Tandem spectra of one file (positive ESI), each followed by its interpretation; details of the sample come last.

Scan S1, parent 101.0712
59.061 999 C2H7N2+ loss of C2H2O
55.054 152
101.072 119 precursor
83.061 96 C4H7N2+ loss of H2O
52.917 64
93.874 58
Best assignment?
Ion C4H9N2O+, likely [M+H]+ of C4H8N2O; structure open. Estimated probability 0.88. RT 240 s.

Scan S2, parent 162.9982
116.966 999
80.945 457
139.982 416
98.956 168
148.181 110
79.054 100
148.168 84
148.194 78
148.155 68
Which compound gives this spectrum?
Reads as inorganic or metal-containing ion. Estimated probability 0.80. RT 242 s.

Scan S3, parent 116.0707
70.065 999 C4H8N+ pyrrolinium (proline/pyrrolidine immonium)
74.938 439
57.935 344
92.948 154
116.071 68 precursor
57.045 57
Best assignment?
[M+H]+ of C5H9NO2, probably Proline, O=C(O)C1CCCN1. Estimated probability 0.90. RT 242 s.
Candidates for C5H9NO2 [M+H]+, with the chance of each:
  Proline, O=C(O)C1CCCN1, p=90%
  something else, p=10%

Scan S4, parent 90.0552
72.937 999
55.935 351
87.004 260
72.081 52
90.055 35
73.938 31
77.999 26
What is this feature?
Tentative composition C3H8NO2+. Much of the strong signal is not assigned to this ion. RT 247 s.

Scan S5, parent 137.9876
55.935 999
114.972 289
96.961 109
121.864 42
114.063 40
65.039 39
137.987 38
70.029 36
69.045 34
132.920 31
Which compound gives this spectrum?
Reads as inorganic or metal-containing ion. Estimated probability 0.80. RT 252 s.

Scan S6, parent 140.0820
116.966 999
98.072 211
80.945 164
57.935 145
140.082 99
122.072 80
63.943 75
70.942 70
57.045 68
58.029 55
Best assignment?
Ion C6H10N3O+, likely [M+H]+ of C6H9N3O; structure open. Much of the strong signal is not assigned to this ion. RT 253 s.

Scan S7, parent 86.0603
86.060 999 precursor
69.034 140 C4H5O+ loss of NH3
58.065 56 C3H8N+ loss of CO
76.949 48
82.891 48
59.891 46
Which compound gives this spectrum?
The ion is C4H8NO+. Estimated probability 1.00. RT 254 s.
Candidates, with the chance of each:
  gamma-Aminobutyric acid, NCCCC(=O)O as [M+H-H2O]+, p=30%
  crotonoamide, CC=CC(N)=O as [M+H]+, p=6%
  Methacrylamide, C=C(C)C(N)=O as [M+H]+, p=4%
  something else, p=60%

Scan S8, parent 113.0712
70.029 999 C3H4NO+ loss of C2H5N
96.008 724
71.941 372
83.061 275 C4H7N2+ loss of CH2O
113.071 199 precursor
67.055 148
68.050 124 C4H6N+ loss of CH3NO
53.002 119 C3HO+ loss of C2H8N2
54.034 110 C3H4N+ loss of C2H5NO
70.065 101 C4H8N+ loss of HNCO
Annotation?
Tentative composition C5H9N2O+. Estimated probability 0.71. RT 257 s.

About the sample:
Acquired on: Orbitrap Fusion Lumos
Preparation in this study: Orbitrap Fusion Lumos LC-MS/MS of authentic standards for comparison with mushroom extract.
Study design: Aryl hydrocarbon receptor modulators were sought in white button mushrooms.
Sample metadata: material: 2,2-dithiobis(benzothiazole); run type: standard
Study: Isolation and Identification of Aryl Hydrocarbon Receptor Modulators in White Button Mushrooms (Agaricus bisporus)
Accession: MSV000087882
